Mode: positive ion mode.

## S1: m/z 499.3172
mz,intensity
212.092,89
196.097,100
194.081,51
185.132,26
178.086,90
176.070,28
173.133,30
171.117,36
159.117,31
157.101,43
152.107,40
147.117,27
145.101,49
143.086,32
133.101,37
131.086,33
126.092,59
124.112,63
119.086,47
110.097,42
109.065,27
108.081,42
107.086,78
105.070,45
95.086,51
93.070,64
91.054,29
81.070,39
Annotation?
Candidate ion formulas, none certain: C29H43N2O5+, score 0.76. Under C29H43N2O5+: peaks explained: 212.092 C10H14NO4+, 196.097 C10H14NO3+, 194.081 C10H12NO3+, 185.132 C14H17+, 178.086 C10H12NO2+, 176.070 C10H10NO2+, 173.133 C13H17+, 171.117 C13H15+, 159.117 C12H15+, 157.101 C12H13+, 152.107 C9H14NO+, 147.117 C11H15+, 145.101 C11H13+, 143.086 C11H11+, 133.101 C10H13+, 131.086 C10H11+, 126.092 C7H12NO+, 124.112 C8H14N+, 119.086 C9H11+, 110.097 C7H12N+, 109.065 C7H9O+, 108.081 C7H10N+, 107.086 C8H11+, 105.070 C8H9+, 95.086 C7H11+, 93.070 C7H9+, 91.054 C7H7+, 81.070 C6H9+. RT 6.3 min.

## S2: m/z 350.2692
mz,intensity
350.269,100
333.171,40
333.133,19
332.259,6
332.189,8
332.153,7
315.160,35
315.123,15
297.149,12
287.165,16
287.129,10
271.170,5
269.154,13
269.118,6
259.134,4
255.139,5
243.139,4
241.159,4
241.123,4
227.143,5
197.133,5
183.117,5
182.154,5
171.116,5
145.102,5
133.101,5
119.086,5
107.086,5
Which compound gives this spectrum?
Ion formula probably C21H36NO3+. Much of the strong signal is not assigned to this ion. RT 6.5 min.

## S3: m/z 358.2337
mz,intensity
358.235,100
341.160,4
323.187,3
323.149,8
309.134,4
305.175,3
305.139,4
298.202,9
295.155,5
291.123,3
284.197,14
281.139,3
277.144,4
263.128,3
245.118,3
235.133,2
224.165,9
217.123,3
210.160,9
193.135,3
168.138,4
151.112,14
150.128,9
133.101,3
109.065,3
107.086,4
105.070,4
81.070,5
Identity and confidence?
Fragments with one fitting formula: 168.138 C10H18NO+, 151.112 C10H15O+, 150.128 C10H16N+, 133.101 C10H13+, 109.065 C7H9O+, 107.086 C8H11+, 105.070 C8H9+, 81.070 C6H9+. Candidate ion formulas, none certain: C17H32N3O5+, score 0.16. RT 6.3 min.

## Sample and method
Source given for the study: Ocean Environmental Samples
Instrument: Q Exactive
Method: Q Exactive LC-MS
Project: 220420 PlumesBlooms EnvMetabOrbi
